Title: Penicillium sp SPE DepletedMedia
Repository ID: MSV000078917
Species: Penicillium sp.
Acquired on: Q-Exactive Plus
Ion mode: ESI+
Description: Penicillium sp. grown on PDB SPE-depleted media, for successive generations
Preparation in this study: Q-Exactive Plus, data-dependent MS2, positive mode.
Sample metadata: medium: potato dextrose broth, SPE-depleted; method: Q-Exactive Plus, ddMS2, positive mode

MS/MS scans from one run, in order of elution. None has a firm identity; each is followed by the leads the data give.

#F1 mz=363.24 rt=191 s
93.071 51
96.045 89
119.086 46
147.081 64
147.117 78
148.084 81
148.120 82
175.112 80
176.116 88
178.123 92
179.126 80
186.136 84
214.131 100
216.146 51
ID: By mass alone: 147.081 C10H11O+, 119.086 C9H11+, 96.045 C5H6NO+, 93.071 C7H9+.

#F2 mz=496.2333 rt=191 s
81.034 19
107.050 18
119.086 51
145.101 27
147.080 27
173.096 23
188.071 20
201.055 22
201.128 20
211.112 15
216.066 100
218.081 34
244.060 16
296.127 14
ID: By mass alone: 119.086 C9H11+, 107.050 C7H7O+, 81.034 C5H5O+.

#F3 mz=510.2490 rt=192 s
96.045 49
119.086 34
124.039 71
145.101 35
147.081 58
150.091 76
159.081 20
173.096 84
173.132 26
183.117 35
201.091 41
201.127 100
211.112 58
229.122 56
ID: By mass alone: 147.081 C10H11O+, 145.101 C11H13+, 124.039 C6H6NO2+, 119.086 C9H11+, 96.045 C5H6NO+.

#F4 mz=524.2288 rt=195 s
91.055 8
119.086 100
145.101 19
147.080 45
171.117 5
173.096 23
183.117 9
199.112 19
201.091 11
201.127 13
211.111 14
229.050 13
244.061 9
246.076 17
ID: By mass alone: 171.117 C13H15+, 145.101 C11H13+, 119.086 C9H11+, 91.055 C7H7+.

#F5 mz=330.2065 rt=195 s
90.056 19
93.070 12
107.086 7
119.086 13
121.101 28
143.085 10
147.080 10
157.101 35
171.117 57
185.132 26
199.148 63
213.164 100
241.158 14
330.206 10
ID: By mass alone: 121.101 C9H13+, 119.086 C9H11+, 107.086 C8H11+, 93.070 C7H9+, 90.056 C3H8NO2+.

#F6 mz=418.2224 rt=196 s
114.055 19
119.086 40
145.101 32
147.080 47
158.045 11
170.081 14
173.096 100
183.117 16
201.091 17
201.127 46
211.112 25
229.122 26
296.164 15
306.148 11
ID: By mass alone: 119.086 C9H11+, 114.055 C5H8NO2+.

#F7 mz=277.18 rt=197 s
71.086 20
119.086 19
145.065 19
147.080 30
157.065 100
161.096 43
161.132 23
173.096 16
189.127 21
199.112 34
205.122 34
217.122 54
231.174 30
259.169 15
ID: By mass alone: 119.086 C9H11+, 71.086 C5H11+.

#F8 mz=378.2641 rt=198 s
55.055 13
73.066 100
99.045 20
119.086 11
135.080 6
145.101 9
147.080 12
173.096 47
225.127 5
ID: By mass alone: 119.086 C9H11+, 99.045 C5H7O2+, 73.066 C4H9O+.

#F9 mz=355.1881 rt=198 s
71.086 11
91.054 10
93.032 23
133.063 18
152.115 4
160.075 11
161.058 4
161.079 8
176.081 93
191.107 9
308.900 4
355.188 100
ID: By mass alone: 91.054 C7H7+, 71.086 C5H11+.

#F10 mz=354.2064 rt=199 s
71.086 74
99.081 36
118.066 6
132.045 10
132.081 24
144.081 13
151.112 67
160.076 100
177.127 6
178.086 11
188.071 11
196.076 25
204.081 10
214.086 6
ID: By mass alone: 151.112 C10H15O+, 144.081 C10H10N+, 132.081 C9H10N+, 99.081 C6H11O+, 71.086 C5H11+.

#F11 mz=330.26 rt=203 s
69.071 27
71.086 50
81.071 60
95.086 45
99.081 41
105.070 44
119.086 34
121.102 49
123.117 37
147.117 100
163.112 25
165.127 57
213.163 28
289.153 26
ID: By mass alone: 121.102 C9H13+, 105.070 C8H9+, 95.086 C7H11+, 81.071 C6H9+, 71.086 C5H11+.

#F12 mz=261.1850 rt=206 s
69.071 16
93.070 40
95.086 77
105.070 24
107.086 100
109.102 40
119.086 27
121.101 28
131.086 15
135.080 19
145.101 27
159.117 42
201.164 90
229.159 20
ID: By mass alone: 159.117 C12H15+, 109.102 C8H13+, 107.086 C8H11+, 95.086 C7H11+, 93.070 C7H9+.

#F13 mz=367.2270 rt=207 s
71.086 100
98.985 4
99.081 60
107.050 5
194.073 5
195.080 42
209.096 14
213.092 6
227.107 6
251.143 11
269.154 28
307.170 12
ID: By mass alone: 99.081 C6H11O+, 71.086 C5H11+.

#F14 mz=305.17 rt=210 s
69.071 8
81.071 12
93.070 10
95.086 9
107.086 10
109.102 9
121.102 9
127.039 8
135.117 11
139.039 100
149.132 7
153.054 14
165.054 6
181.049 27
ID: By mass alone: 109.102 C8H13+, 107.086 C8H11+, 95.086 C7H11+, 93.070 C7H9+, 81.071 C6H9+.

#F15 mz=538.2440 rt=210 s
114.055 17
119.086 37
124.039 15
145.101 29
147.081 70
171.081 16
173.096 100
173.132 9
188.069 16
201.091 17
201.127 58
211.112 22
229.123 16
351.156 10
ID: By mass alone: 147.081 C10H11O+, 145.101 C11H13+, 124.039 C6H6NO2+, 119.086 C9H11+, 114.055 C5H8NO2+.

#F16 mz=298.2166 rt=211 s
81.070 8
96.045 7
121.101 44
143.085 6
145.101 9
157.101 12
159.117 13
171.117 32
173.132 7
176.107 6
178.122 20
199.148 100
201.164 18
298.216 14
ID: By mass alone: 159.117 C12H15+, 121.101 C9H13+, 96.045 C5H6NO+, 81.070 C6H9+.

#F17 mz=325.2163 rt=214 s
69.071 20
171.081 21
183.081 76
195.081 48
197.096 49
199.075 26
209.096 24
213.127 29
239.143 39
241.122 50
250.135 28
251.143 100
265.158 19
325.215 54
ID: By mass alone: 69.071 C5H9+.

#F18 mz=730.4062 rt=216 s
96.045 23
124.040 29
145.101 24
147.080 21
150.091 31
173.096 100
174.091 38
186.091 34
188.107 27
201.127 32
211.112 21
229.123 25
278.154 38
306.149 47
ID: By mass alone: 150.091 C9H12NO+, 124.040 C6H6NO2+, 96.045 C5H6NO+.

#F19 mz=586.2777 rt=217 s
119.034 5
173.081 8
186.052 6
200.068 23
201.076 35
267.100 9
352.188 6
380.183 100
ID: Unassigned.

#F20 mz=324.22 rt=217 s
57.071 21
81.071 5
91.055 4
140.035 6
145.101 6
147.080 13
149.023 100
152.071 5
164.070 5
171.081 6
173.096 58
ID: By mass alone: 57.071 C4H9+.

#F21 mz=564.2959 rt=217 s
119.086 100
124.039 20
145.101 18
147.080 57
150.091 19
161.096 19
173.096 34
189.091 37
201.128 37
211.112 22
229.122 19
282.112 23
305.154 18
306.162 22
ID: By mass alone: 173.096 C12H13O+, 150.091 C9H12NO+, 124.039 C6H6NO2+, 119.086 C9H11+.

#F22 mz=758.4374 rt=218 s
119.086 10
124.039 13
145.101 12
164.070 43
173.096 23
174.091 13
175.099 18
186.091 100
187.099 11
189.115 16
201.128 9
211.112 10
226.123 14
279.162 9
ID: By mass alone: 145.101 C11H13+, 124.039 C6H6NO2+, 119.086 C9H11+.

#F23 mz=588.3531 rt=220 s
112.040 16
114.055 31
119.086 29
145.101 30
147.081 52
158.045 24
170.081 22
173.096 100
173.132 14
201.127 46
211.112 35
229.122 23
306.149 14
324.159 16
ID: By mass alone: 145.101 C11H13+, 119.086 C9H11+, 114.055 C5H8NO2+, 112.040 C5H6NO2+.

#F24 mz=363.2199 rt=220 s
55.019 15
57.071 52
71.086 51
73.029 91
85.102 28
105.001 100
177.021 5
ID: By mass alone: 85.102 C6H13+, 73.029 C3H5O2+, 71.086 C5H11+.

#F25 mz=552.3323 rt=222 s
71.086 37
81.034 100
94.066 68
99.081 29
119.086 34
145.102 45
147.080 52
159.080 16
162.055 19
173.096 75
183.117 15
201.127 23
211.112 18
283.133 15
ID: By mass alone: 145.102 C11H13+, 119.086 C9H11+, 94.066 C6H8N+, 81.034 C5H5O+, 71.086 C5H11+.

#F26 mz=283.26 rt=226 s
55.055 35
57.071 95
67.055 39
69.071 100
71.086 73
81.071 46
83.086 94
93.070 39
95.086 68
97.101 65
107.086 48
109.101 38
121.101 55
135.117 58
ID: By mass alone: 83.086 C6H11+, 81.071 C6H9+, 71.086 C5H11+, 69.071 C5H9+, 67.055 C5H7+.

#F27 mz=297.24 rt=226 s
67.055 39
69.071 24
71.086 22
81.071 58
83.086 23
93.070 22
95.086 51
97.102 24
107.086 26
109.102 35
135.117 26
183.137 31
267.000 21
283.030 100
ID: By mass alone: 97.102 C7H13+, 95.086 C7H11+, 81.071 C6H9+, 69.071 C5H9+, 67.055 C5H7+.

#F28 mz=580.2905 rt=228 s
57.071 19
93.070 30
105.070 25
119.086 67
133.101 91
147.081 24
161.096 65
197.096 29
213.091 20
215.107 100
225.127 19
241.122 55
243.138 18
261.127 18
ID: By mass alone: 133.101 C10H13+, 119.086 C9H11+, 105.070 C8H9+, 93.070 C7H9+.

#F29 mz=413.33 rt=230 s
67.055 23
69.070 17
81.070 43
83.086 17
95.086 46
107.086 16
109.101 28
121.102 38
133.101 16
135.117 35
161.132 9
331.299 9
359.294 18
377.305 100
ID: By mass alone: 135.117 C10H15+, 121.102 C9H13+, 109.101 C8H13+, 95.086 C7H11+, 81.070 C6H9+.
